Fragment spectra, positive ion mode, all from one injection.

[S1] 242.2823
# ++++ >50%
242.2819 [C16H36N+ precursor]
# +++ 20-50%
158.1891 [C10H24N+ (loss of C6H12)] / 186.2191
# ++ 5-20%
100.1117 [C6H14N+ (loss of C10H22)] / 102.1276 [C6H16N+ (loss of C10H20)] / 142.1575 [C9H20N+ (loss of C7H16)] / 184.2061 [C12H26N+ (loss of C4H10)] / 187.2245 / 198.2218 [C13H28N+ (loss of C3H8)]
# + <5%
94.9285 / 97.0317 / 114.1250 / 128.1411 / 130.1593 [C8H20N+ (loss of C8H16)] / 154.1811 / 156.1752 [C10H22N+ (loss of C6H14)] / 157.1796 / 159.1924 / 185.2058 / 195.0333 / 199.2229 / 240.2864
Call: Composition C16H36N+; not identified further. Likely class: Organonitrogen compounds. Eluted at 13.3 min.
Ranked candidates for C16H36N [M]+: dibutyl-ethyl-hexylazanium, CCCCCC[N+](CC)(CCCC)CCCC, p=18%; none of these, p=82%

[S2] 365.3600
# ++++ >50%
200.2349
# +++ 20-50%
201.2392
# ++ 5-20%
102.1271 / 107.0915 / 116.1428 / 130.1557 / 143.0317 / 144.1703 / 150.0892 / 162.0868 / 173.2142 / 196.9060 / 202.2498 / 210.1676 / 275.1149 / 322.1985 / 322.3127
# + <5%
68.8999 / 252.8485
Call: Small ions: 116.1428 C7H18N+, 102.1271 C6H16N+. Eluted at 13.4 min.

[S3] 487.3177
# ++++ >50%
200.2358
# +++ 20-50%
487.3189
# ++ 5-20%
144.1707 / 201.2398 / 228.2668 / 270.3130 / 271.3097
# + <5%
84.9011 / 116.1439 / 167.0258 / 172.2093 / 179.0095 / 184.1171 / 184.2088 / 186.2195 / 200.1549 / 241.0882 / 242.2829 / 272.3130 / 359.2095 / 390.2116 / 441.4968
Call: Formula candidates: C28H43N2O5+ (71% of fragment height). Eluted at 13.5 min.

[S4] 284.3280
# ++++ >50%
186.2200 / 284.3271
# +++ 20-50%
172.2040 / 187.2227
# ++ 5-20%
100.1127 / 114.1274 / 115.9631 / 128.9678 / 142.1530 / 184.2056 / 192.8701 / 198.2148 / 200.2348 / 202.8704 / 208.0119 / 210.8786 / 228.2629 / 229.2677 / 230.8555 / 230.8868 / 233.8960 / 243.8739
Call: Small ions: 114.1274 C7H16N+. Eluted at 13.6 min.

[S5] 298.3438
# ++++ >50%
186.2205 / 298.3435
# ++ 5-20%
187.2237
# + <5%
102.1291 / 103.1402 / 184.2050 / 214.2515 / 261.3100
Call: Formula candidates: C20H44N+ (48% of fragment height). Eluted at 13.8 min.

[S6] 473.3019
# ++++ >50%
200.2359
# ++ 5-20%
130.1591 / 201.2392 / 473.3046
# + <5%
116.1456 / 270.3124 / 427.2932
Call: Formula candidates: C27H41N2O5+ (40% of fragment height). Small ions: 130.1591 C8H20N+. Eluted at 13.9 min.

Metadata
Acquired on: maXis
Study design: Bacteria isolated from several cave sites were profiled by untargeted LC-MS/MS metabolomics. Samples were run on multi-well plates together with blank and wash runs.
Run type: blank
Title: Cave Bacteria Metabolic Profiling
Keywords: Cave Bacteria
